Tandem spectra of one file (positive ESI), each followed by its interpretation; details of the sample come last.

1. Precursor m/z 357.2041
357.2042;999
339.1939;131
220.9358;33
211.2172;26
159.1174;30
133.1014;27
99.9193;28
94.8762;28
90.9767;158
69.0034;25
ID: Fragments: 339.1939 C20H28NaO3+, 159.1174 C12H15+, 133.1014 C10H13+. Ion formula probably C20H30NaO4+. tR 9.6 min.

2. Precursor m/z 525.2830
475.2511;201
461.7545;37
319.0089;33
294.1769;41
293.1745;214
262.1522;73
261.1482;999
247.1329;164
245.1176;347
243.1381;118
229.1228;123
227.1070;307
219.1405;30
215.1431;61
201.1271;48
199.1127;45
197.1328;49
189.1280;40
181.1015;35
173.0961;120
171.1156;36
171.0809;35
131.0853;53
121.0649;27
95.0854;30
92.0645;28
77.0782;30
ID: Assigned ions: 261.1482 C16H21O3+, 245.1176 C15H17O3+. Ion formula probably C31H41O7+. Estimated probability 0.58. tR 9.7 min.
Possible structures for C31H40O7 [M+H]+ (probability): COC1(C)C2=C(CC(C)(CO)C2)C(=O)C2(CCc3c(CCO)c(C)c4c(c3O2)CC(C)(C(=O)O)C4)C12CC2 (in silico) 0.18; none of these 0.82

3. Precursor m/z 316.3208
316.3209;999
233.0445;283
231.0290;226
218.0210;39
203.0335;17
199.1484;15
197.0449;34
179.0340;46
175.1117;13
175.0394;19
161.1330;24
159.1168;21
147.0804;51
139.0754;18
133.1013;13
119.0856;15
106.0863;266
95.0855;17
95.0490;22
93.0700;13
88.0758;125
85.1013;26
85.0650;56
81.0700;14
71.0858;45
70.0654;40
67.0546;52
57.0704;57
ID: Ion formula C19H42NO2+; adduct and structure open. This scan alone may not settle the call. tR 9.6 min.

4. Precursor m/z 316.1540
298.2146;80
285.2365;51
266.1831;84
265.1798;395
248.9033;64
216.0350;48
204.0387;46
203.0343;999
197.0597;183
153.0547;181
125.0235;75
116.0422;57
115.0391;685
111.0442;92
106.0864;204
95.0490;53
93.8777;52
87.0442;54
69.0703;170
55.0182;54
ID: Ion formula probably C18H22NO4+. This scan alone may not settle the call. Estimated probability 0.74. tR 9.7 min.

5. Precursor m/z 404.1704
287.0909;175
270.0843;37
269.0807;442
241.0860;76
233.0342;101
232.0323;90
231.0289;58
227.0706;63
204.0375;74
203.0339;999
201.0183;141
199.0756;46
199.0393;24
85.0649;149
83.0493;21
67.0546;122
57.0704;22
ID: Fragment formulas: 269.0807 C16H13O4+, 203.0339 C11H7O4+. [M+NH4]+ of C21H22O7; a weak lead is CC=C(C)C(=O)OC(COc1c2occc2cc2ccc(=O)oc12)C(C)(C)O or something close to it. Likely class: Coumarins and derivatives. Estimated probability 0.60. tR 9.6 min.

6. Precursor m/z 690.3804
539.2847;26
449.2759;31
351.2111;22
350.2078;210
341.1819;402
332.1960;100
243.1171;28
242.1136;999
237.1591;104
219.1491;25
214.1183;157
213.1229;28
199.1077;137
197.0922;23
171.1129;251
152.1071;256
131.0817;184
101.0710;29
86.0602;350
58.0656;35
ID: Small ions: 171.1129 C8H15N2O2+, 152.1071 C9H14NO+, 131.0817 C5H11N2O2+, 86.0602 C4H8NO+. tR 9.8 min.

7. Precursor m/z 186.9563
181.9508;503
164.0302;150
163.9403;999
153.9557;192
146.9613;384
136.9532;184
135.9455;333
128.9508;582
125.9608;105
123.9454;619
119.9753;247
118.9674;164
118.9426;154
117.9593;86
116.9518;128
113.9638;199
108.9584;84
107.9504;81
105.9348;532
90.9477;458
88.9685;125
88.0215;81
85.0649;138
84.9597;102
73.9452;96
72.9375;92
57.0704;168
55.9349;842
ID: Reads as inorganic or metal-containing ion. Estimated probability 0.80. tR 9.6 min.

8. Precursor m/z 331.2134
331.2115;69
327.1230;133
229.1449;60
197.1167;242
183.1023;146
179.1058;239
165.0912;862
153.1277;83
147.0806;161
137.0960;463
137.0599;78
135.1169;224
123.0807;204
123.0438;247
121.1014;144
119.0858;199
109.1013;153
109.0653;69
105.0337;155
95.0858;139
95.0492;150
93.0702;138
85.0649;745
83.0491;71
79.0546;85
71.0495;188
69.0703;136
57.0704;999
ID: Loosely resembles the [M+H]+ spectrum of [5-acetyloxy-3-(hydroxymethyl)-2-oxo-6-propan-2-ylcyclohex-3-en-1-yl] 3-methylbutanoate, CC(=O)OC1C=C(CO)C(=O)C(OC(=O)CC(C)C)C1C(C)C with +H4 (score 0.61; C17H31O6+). Ranked ion formulas (unconfirmed): C18H27N4O2+, score 0.23. Small ions: 137.0960 C9H13O+, 135.1169 C10H15+, 123.0807 C8H11O+, 119.0858 C9H11+, 109.1013 C8H13+, 85.0649 C5H9O+, 71.0495 C4H7O+, 57.0704 C4H9+. tR 9.7 min.

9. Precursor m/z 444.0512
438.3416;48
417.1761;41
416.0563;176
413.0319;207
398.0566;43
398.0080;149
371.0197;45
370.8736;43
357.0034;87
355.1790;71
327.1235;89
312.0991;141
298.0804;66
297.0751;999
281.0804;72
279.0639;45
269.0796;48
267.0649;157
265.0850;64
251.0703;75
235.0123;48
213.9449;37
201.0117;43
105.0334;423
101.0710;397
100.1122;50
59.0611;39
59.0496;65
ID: Ranked ion formulas (unconfirmed): C19H14N3O8S+, score 0.09. Precursor loses CO to 416.0563, C2H6O to 398.0080. Small ions: 101.0710 C4H9N2O+, 100.1122 C6H14N+, 59.0496 C3H7O+. tR 9.7 min.

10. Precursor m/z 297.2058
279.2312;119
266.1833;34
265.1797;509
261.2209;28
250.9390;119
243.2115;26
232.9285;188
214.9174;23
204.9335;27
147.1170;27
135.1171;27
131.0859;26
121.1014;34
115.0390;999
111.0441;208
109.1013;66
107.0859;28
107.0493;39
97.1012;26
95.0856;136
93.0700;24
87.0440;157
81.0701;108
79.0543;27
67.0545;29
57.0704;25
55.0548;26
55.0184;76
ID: Main product ions: 265.1797 C16H25O3+, 115.0390 C5H7O3+, 111.0441 C6H7O2+, 95.0856 C7H11+, 87.0440 C4H7O2+, 81.0701 C6H9+. Ion formula probably C17H29O4+. Estimated probability 0.89. tR 9.7 min.

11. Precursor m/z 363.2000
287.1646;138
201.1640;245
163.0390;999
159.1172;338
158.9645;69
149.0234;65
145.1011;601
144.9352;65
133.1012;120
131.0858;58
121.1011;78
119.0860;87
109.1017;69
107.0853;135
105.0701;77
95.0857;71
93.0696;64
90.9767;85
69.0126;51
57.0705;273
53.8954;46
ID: Ranked ion formulas (unconfirmed): C21H31O3S+, score 0.24. Small ions: 159.1172 C12H15+, 145.1011 C11H13+, 133.1012 C10H13+, 121.1011 C9H13+, 119.0860 C9H11+, 107.0853 C8H11+, 105.0701 C8H9+, 57.0705 C4H9+. tR 9.6 min.

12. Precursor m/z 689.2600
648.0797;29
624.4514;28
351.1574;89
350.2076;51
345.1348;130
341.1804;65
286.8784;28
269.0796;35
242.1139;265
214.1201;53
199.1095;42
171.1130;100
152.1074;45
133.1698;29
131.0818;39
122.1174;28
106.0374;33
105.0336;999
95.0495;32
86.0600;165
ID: Small ions: 171.1130 C8H15N2O2+, 86.0600 C4H8NO+. tR 9.7 min.

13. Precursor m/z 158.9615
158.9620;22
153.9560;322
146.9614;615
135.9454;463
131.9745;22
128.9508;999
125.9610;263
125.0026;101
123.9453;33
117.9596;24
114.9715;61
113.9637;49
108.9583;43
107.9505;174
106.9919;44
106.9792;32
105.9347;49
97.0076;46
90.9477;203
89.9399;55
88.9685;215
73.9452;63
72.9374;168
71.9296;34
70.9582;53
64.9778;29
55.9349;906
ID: Reads as inorganic or metal-containing ion. Estimated probability 0.80. tR 9.8 min.

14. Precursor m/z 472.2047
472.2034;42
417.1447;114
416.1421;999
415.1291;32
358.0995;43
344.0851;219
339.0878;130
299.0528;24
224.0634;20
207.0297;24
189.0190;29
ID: Ranked ion formulas (unconfirmed): C22H31N3NaO7+, score 0.18. Precursor loses C4H8 to 416.1421. tR 9.7 min.

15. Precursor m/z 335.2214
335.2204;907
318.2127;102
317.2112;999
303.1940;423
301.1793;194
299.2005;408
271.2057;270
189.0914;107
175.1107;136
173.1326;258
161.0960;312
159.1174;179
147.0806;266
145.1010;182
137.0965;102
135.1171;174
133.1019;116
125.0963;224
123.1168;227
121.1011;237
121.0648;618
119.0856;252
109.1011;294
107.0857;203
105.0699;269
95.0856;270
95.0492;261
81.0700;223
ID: Assigned ions: 317.2112 C20H29O3+, 299.2005 C20H27O2+, 121.0648 C8H9O+. Ion C20H31O4+, likely [M+H]+ of C20H30O4; structure open. Estimated probability 0.85. tR 9.6 min.

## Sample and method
Mass spectrometer: Q-Exactive plus
Preparation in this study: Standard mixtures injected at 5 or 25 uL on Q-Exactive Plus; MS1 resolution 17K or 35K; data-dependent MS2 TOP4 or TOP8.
Run details: dose: concentration level 1; method: MS1 resolution 17K, TOP8; run type: standard; material: NIH standard mixture
Title: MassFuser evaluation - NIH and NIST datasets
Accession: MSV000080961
